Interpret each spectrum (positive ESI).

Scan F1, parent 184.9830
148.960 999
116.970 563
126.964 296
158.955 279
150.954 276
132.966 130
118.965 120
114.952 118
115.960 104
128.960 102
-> Reads as inorganic or metal-containing ion. (p = 0.80). Elutes at 8.7 min.

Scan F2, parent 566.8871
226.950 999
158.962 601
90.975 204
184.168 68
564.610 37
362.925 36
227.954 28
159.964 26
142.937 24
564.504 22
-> Reads as inorganic or metal-containing ion. (p = 0.80). Elutes at 8.6 min.

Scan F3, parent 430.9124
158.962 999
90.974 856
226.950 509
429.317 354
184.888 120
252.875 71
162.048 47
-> Reads as salt cluster ion (C6H6O12Na7+). (p = 0.84). Elutes at 8.0 min.

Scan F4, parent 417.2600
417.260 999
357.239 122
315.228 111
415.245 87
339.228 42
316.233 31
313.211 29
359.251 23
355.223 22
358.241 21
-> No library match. No formula scored well. Neutral losses: C2H4O2 to 357.239. Elutes at 5.7 min.

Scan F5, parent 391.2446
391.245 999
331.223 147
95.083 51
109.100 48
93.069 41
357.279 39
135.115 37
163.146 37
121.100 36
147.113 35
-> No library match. No formula scored well. Neutral losses: C2H4O2 to 331.223. Low-mass fragments fit 163.146 C12H19+, 135.115 C10H15+, 121.100 C9H13+, 109.100 C8H13+, 93.069 C7H9+. Elutes at 5.9 min.

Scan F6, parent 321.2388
113.057 999 C6H9O2+
95.047 478
321.239 320 C18H34NaO3+ precursor
95.084 214 C7H11+
93.067 202
107.084 169 C8H11+
81.068 159 C6H9+
79.053 141 C6H7+
105.067 137
109.099 123 C8H13+
-> [M+Na]+ of C18H34O3; best candidate, uncertain: 10-Oxooctadecanoic acid, CCCCCCCCC(=O)CCCCCCCCC(=O)O. Class: Fatty Acyls. This ion alone may not settle the call. (p = 0.56). Elutes at 6.2 min.

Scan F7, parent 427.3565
165.088 999 C10H13O2+
191.103 177 C12H15O2+
205.121 154 C13H17O2+
189.163 144
149.095 137 C10H13O+
166.093 135
95.083 130
177.091 130
147.115 117 C11H15+
201.163 116 C15H21+
-> Ion C29H47O2+, likely [M+H]+ of C29H46O2; structure open. Class: Prenol lipids. (p = 0.74). Elutes at 6.8 min.

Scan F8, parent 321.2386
113.057 999 C6H9O2+
95.047 438 C6H7O+
321.238 333 C18H34NaO3+ precursor
93.068 114 C7H9+
95.084 114 C7H11+
91.052 95
81.068 90 C6H9+
105.068 87 C8H9+
145.099 80 C11H13+
107.083 78
-> [M+Na]+ of C18H34O3; best candidate, uncertain: 10-Oxooctadecanoic acid, CCCCCCCCC(=O)CCCCCCCCC(=O)O. Class: Fatty Acyls. This ion alone may not settle the call. (p = 0.59). Elutes at 6.1 min.

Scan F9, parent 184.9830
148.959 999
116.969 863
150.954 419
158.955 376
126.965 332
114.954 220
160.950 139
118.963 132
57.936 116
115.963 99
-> Reads as inorganic or metal-containing ion. (p = 0.80). Elutes at 8.7 min.

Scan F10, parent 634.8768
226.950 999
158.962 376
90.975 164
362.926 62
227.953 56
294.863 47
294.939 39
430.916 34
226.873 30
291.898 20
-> Reads as inorganic or metal-containing ion. (p = 0.80). Elutes at 8.7 min.

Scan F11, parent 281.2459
149.021 999
95.084 707 C7H11+
281.246 622 C18H33O2+ precursor
81.069 378 C6H9+
109.100 357 C8H13+
147.115 282 C11H15+
105.068 281 C8H9+
107.084 259 C8H11+
135.114 246
121.099 238 C9H13+
-> The ion is C18H33O2+. (p = 0.98). Elutes at 5.9 min.

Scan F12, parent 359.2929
135.114 999 C10H15+
149.130 914 C11H17+
121.099 699 C9H13+
95.083 540
107.083 516
109.099 462 C8H13+
163.146 429 C12H19+
359.293 417 C24H39O2+ precursor
133.098 334
195.135 267 C12H19O2+
-> [M+H-H2O]+ of C24H40O3; best candidate, uncertain: Lithocholic acid, CC(CCC(=O)O)C1CCC2C3CCC4CC(O)CCC4(C)C3CCC12C. Class: Steroids and steroid derivatives. (p = 0.60). Elutes at 5.8 min.
Chance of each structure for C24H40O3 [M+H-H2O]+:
- Lithocholic acid, CC(CCC(=O)O)C1CCC2C3CCC4CC(O)CCC4(C)C3CCC12C 0.60
- CC(CCC(=O)O)C1CCC2C3CCC4CCCC(O)C4(C)C3CCC12C 0.04
- 7alpha-Hydroxy-5beta-cholan-24-oic Acid, CC(CCC(=O)O)C1CCC2C3C(O)CC4CCCCC4(C)C3CCC12C 0.03
- something else 0.33

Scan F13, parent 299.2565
141.125 999 C9H17O+
81.068 899 C6H9+
95.083 825
123.114 658 C9H15+
109.099 582 C8H13+
71.084 473 C5H11+
107.083 378
133.099 294 C10H13+
105.067 267
79.053 245 C6H7+
-> [M+H]+ of C18H34O3; best candidate, uncertain: 10-Oxooctadecanoic acid, CCCCCCCCC(=O)CCCCCCCCC(=O)O. Class: Fatty Acyls. (p = 0.65). Elutes at 6.1 min.
Chance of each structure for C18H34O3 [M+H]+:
- 10-Oxooctadecanoic acid, CCCCCCCCC(=O)CCCCCCCCC(=O)O 0.65
- something else 0.35

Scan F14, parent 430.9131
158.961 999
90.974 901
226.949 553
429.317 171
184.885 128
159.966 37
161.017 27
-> Reads as salt cluster ion (C6H6O12Na7+). (p = 0.84). Elutes at 8.5 min.

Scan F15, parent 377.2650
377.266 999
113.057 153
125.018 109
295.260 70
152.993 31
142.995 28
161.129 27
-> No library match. Candidate ion formulas, none certain: C21H38NaO4+ (89% of fragment height). Low-mass fragments fit 142.995 C5H3O5+. Elutes at 6.8 min.

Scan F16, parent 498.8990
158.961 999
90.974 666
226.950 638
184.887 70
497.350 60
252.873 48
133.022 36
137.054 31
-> Reads as salt cluster ion (C7H3O10F6Na6+). (p = 0.96). Elutes at 8.5 min.

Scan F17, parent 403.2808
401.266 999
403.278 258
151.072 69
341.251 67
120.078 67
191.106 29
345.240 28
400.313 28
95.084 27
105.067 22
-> Ion formula probably C23H40NaO4+. A better scan would help confirm this. Elutes at 6.5 min.

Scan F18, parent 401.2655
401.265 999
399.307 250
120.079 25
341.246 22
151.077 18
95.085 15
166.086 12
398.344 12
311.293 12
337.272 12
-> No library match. No formula scored well. Low-mass fragments fit 95.085 C7H11+. Elutes at 6.5 min.

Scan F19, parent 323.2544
135.114 999 C10H15+
247.240 699 C18H31+
121.099 663 C9H13+
149.130 585 C11H17+
323.253 573 C18H36NaO3+ precursor
97.100 567 C7H13+
139.110 554 C9H15O+
107.083 523
163.146 514 C12H19+
109.098 506
-> Ion formula probably C18H36NaO3+. (p = 0.75). Elutes at 6.0 min.
Chance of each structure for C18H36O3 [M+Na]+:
- 18-hydroxyoctadecanoic acid, O=C(O)CCCCCCCCCCCCCCCCCO 0.24
- 10(S)-Hydroxyoctadecanoic acid, CCCCCCCCC(O)CCCCCCCCC(=O)O 0.11
- 9-hydroxy-octadecanoate, CCCCCCCCCC(O)CCCCCCCC(=O)O 0.04
- 11-Hydroxystearic acid, CCCCCCCC(O)CCCCCCCCCC(=O)O 0.04
- something else 0.57

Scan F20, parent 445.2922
445.292 999 C27H41O5+ precursor
385.272 137 C25H37O3+
443.276 59
303.267 36 C21H35O+
119.082 27
145.098 27 C11H13+
386.274 24
387.287 22 C25H39O3+
284.237 22
443.342 20
-> Ion formula probably C27H41O5+. (p = 0.65). Elutes at 7.1 min.
Chance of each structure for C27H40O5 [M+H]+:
- COC(=O)CCC(C)C1CCC2C3C(=O)C=C4CC(OC(C)=O)CCC4(C)C3CCC12C 0.29
- COC(=O)CCCC(C)C1CCC2C3C(=O)C=C4CC(OC(C)=O)CCC4C3CCC12C 0.10
- COC(=O)C(=O)CC(C)C1CCC2C3CC=C4CC(OC(C)=O)CCC4(C)C3CCC12C 0.09
- something else 0.52

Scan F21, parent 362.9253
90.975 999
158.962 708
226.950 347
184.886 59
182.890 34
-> Reads as inorganic or metal-containing ion. (p = 0.80). Elutes at 8.6 min.

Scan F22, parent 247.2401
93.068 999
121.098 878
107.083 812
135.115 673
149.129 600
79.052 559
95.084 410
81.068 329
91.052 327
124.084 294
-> Ion formula probably C18H31+. Possibly formed in the source. Much of the strong signal is not assigned to this ion. Elutes at 6.0 min.

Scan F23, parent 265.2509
95.083 999
93.068 917 C7H9+
121.099 705 C9H13+
149.131 681 C11H17+
107.083 611 C8H11+
109.098 591
135.115 532 C10H15+
247.241 527 C18H31+
81.067 441
83.083 434
-> The ion is C18H33O+. (p = 1.00). Elutes at 6.0 min.

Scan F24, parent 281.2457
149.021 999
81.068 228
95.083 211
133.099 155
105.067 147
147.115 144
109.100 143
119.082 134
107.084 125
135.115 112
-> The ion is C18H33O2+. A better scan would help confirm this. Much of the strong signal is not assigned to this ion. Elutes at 5.8 min.

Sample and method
Source: Homo sapiens
Mass spectrometer: maXis
Method: positive polarity, maXis Q-TOF
Material: homogenized human fecal material
Data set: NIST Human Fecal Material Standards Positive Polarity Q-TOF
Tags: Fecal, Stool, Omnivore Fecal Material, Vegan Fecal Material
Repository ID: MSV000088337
